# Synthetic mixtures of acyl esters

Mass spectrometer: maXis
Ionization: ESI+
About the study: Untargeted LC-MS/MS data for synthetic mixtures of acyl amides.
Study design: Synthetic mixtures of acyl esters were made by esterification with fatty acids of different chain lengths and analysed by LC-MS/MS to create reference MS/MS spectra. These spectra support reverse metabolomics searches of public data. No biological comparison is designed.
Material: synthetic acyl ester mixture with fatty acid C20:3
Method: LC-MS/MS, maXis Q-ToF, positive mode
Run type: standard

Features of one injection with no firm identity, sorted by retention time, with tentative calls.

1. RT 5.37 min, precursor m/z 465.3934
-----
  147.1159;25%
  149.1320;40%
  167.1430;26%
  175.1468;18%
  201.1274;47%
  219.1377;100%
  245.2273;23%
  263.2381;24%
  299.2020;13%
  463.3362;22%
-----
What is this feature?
C29H53O4+; most likely C29H52O4 as [M+H]+. No structure assigned. (p = 0.74).
Annotated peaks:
  167.1430 C11H19O+
  201.1274 C14H17O+
  219.1377 C14H19O2+
Structure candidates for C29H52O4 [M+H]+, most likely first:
  3-[(9Z,12Z)-octadeca-9,12-dienoyl]oxyundecanoic acid, CCCCCC=CCC=CCCCCCCCC(=O)OC(CCCCCCCC)CC(=O)O (0.09)
  7-[(9Z,12Z)-octadeca-9,12-dienoyl]oxyundecanoic acid, CCCCCC=CCC=CCCCCCCCC(=O)OC(CCCC)CCCCCC(=O)O (0.07)
  5-[(11Z,14Z)-icosa-11,14-dienoyl]oxynonanoic acid, CCCCCC=CCC=CCCCCCCCCCC(=O)OC(CCCC)CCCC(=O)O (0.03)
  not listed (0.81)

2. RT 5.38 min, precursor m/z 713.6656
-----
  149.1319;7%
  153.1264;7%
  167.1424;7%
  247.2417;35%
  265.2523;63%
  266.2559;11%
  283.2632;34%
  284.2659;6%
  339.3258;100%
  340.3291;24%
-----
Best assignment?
Ion formula probably C44H89O6+. (p = 0.81).
Annotated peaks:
  153.1264 C10H17O+
  167.1424 C11H19O+
  247.2417 C18H31+
  265.2523 C18H33O+
  283.2632 C18H35O2+
  339.3258 C22H43O2+

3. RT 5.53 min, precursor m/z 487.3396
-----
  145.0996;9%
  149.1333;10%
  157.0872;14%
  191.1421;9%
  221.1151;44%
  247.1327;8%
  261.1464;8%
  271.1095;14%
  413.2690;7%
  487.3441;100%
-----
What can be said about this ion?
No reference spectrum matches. Formula: undetermined.
